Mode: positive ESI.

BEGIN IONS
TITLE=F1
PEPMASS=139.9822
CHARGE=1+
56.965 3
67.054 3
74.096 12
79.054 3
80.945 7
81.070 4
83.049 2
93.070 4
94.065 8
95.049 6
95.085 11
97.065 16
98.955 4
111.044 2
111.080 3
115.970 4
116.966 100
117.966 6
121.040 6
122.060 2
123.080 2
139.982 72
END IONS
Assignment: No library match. No formula scored well. It comes off at 2.0 min.

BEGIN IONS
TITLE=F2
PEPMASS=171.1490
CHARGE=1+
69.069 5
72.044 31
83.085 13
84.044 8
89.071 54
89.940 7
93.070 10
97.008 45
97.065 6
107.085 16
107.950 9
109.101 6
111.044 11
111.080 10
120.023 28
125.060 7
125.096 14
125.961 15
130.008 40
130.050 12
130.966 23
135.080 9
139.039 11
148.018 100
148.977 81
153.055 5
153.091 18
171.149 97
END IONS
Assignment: The ion is C9H19N2O+. This scan alone may not settle the call. Some main peaks are unassigned, so the spectrum may be mixed. It comes off at 1.9 min.

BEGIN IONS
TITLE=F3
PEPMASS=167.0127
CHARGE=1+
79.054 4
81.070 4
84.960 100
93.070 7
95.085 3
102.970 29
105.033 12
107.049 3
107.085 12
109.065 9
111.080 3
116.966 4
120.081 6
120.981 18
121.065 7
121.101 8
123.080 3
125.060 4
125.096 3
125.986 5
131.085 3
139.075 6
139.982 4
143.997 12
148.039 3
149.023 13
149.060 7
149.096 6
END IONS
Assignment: Reads as inorganic or metal-containing ion. This scan alone may not settle the call. Estimated probability 0.78. It comes off at 1.9 min.

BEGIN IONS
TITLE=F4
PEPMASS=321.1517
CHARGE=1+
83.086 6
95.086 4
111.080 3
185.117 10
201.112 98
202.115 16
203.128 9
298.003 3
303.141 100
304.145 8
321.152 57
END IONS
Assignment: Ion formula probably C12H26NaO8+. Estimated probability 0.67. It comes off at 1.9 min.
Assigned peaks: 83.086 = C6H11+; 185.117 = C10H17O3+; 201.112 = C10H17O4+; 203.128 = C10H19O4+; 303.141 = C12H24NaO7+ (H2O lost); 321.152 = C12H26NaO8+ (precursor)

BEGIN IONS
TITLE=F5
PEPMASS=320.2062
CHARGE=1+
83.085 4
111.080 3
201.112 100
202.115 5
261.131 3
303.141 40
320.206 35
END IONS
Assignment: Ion C15H30NO6+, likely [M+NH4]+ of C15H26O6; structure open. This scan alone may not settle the call. Estimated probability 0.72. It comes off at 1.9 min.
Assigned peaks: 201.112 = C10H17O4+; 320.206 = C15H30NO6+ (precursor)

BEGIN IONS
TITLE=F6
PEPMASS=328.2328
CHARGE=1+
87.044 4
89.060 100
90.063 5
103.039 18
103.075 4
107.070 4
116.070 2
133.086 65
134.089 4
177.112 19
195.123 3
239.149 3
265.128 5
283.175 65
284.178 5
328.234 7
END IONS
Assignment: [M+NH4]+ of C14H30O7; best candidate, uncertain: CCOCCOCCOCCOCCOCCOCCO. Estimated probability 0.61. It comes off at 1.8 min.
Candidates for C14H30O7 [M+NH4]+, with the chance of each: 61% CCOCCOCCOCCOCCOCCOCCO; 39% other
Assigned peaks: 87.044 = C4H7O2+; 89.060 = C4H9O2+; 103.039 = C4H7O3+; 107.070 = C4H11O3+; 177.112 = C8H17O4+; 283.175 = C12H27O7+ (C2H7N lost); 328.234 = C14H34NO7+ (precursor)

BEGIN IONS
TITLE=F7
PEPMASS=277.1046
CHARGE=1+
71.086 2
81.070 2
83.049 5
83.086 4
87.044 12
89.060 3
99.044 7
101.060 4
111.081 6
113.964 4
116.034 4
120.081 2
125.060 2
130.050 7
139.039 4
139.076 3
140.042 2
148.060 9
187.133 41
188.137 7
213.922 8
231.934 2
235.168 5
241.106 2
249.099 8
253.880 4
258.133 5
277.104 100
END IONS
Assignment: Ion formula probably C13H18NaO5+. This scan alone may not settle the call. It comes off at 1.9 min.

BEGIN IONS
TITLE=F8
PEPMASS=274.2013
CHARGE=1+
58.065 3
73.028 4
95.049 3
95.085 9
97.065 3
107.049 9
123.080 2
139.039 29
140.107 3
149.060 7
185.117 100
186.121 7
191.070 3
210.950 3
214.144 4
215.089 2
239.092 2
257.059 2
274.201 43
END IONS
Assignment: Ion C14H28NO4+, likely [M+NH4]+ of C14H24O4; structure open. This scan alone may not settle the call. Estimated probability 0.91. It comes off at 1.9 min.
Assigned peaks: 95.085 = C7H11+; 107.049 = C7H7O+; 139.039 = C7H7O3+; 149.060 = C9H9O2+; 185.117 = C10H17O3+ (C4H11NO lost); 214.144 = C11H20NO3+ (C3H8O lost); 274.201 = C14H28NO4+ (precursor)

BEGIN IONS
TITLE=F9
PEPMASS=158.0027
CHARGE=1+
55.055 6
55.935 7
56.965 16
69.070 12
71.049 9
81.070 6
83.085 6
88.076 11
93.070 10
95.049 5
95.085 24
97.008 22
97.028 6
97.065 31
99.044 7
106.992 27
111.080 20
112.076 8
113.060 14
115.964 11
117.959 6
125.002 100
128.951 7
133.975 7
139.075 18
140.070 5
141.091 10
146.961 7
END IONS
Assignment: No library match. No formula scored well. By mass alone: 97.028 C5H5O2+. It comes off at 2.0 min.

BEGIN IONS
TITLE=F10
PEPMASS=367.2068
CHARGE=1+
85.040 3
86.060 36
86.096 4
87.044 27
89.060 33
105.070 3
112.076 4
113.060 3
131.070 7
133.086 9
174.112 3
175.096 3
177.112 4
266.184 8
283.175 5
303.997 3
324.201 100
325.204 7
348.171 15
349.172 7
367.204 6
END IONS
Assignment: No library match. Ranked ion formulas (unconfirmed): C15H31N2O8+ (83% of fragment height). Losses from the precursor: HNCO to 324.201. By mass alone: 131.070 C6H11O3+, 89.060 C4H9O2+, 87.044 C4H7O2+, 86.060 C4H8NO+. It comes off at 1.9 min.

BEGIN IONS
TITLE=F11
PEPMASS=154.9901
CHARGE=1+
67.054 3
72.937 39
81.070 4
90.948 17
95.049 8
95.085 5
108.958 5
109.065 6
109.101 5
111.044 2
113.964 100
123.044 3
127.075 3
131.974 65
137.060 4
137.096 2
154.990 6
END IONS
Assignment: Reads as inorganic or metal-containing ion. Estimated probability 0.80. It comes off at 2.0 min.

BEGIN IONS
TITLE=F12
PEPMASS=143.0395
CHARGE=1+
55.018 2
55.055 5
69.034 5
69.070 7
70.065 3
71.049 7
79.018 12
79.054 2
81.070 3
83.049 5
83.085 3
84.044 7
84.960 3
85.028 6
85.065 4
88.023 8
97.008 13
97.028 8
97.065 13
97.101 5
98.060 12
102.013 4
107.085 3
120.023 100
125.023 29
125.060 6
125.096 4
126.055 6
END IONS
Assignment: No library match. No formula scored well. By mass alone: 98.060 C5H8NO+, 97.065 C6H9O+, 84.044 C4H6NO+, 83.049 C5H7O+, 71.049 C4H7O+, 69.070 C5H9+, 69.034 C4H5O+. It comes off at 2.0 min.

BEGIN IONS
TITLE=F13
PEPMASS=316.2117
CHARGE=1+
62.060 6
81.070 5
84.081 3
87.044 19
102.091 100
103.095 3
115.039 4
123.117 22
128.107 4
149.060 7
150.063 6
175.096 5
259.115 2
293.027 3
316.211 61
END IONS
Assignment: Ion C16H30NO5+, likely [M+H]+ of C16H29NO5; structure open. Likely class: Fatty Acyls. Estimated probability 0.88. It comes off at 1.9 min.
Candidates for C16H29NO5 [M+H]+, with the chance of each: 11% COC(=O)CCC(=O)OCCN1C(C)(C)CC(O)CC1(C)C; 3% CC1(C)CC(OC(=O)CCCC(=O)O)CC(C)(C)N1CCO (in silico); 3% COC(=O)CCC(=O)OC1CC(C)(C)N(CCO)C(C)(C)C1 (in silico); 83% other
Assigned peaks: 62.060 = C2H8NO+; 81.070 = C6H9+; 87.044 = C4H7O2+; 102.091 = C5H12NO+; 123.117 = C9H15+; 149.060 = C9H9O2+; 175.096 = C8H15O4+; 316.211 = C16H30NO5+ (precursor)

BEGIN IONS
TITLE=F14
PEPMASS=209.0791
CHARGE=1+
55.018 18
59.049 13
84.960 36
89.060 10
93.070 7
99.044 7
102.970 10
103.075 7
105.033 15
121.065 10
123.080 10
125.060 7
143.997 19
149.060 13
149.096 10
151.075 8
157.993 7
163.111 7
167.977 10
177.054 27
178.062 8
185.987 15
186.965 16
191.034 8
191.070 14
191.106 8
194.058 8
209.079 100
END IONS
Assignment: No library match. No formula scored well. By mass alone: 149.096 C10H13O+, 125.060 C7H9O2+, 123.080 C8H11O+, 121.065 C8H9O+, 103.075 C5H11O2+, 99.044 C5H7O2+, 93.070 C7H9+, 89.060 C4H9O2+, 59.049 C3H7O+, 55.018 C3H3O+. It comes off at 1.9 min.

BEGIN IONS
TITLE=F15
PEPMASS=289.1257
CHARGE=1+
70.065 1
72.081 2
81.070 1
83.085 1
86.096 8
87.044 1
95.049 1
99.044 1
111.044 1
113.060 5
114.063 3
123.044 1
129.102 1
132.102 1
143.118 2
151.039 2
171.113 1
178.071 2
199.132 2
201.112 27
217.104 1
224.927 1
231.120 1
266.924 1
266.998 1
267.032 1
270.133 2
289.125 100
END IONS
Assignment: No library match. No formula scored well. By mass alone: 143.118 C7H15N2O+, 129.102 C6H13N2O+, 123.044 C7H7O2+, 113.060 C6H9O2+, 86.096 C5H12N+, 72.081 C4H10N+. It comes off at 1.8 min.

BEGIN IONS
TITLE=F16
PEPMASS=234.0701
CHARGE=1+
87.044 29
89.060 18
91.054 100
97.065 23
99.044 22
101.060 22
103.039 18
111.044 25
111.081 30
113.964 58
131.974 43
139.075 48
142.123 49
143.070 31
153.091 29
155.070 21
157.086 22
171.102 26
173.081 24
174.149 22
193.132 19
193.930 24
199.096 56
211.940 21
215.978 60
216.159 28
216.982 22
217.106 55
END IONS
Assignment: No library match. No formula scored well. By mass alone: 91.054 C7H7+. It comes off at 1.8 min.

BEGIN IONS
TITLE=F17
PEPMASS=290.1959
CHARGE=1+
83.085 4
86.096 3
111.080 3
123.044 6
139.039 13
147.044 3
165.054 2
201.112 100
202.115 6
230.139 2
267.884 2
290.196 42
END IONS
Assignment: Ion formula probably C14H28NO5+. Estimated probability 0.73. It comes off at 1.9 min.
Assigned peaks: 83.085 = C6H11+; 123.044 = C7H7O2+; 139.039 = C7H7O3+; 201.112 = C10H17O4+ (C4H11NO lost); 290.196 = C14H28NO5+ (precursor)

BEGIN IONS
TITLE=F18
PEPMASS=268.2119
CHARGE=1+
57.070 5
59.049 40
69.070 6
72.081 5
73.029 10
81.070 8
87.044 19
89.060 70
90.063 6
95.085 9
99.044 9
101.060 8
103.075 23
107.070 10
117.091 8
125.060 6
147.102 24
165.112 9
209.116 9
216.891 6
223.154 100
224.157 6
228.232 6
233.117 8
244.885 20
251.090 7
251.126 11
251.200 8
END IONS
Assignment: Ion C12H30NO5+, likely [M+NH4]+ of C12H26O5; structure open. Estimated probability 0.78. It comes off at 2.0 min.
Assigned peaks: 57.070 = C4H9+; 59.049 = C3H7O+; 69.070 = C5H9+; 73.029 = C3H5O2+; 81.070 = C6H9+; 87.044 = C4H7O2+; 89.060 = C4H9O2+; 95.085 = C7H11+; 99.044 = C5H7O2+; 101.060 = C5H9O2+; 103.075 = C5H11O2+; 107.070 = C4H11O3+; 117.091 = C6H13O2+; 125.060 = C7H9O2+; 147.102 = C7H15O3+; 165.112 = C7H17O4+; 223.154 = C10H23O5+ (C2H7N lost)

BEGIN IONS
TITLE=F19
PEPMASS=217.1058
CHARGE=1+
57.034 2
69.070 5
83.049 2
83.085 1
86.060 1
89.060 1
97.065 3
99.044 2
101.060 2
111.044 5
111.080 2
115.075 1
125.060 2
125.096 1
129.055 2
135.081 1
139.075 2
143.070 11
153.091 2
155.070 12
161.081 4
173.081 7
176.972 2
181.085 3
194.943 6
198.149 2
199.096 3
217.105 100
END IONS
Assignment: Ion formula probably C9H14N4NaO+. It comes off at 1.9 min.

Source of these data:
Source given for the study: built environment
Acquired on: Q Exactive
Sample: setting: research building; extract: 50% ethanol; surface location: elevatorFloor; material: linoleum surface swab; method: C18 positive ESI Q Exactive Plus
Study: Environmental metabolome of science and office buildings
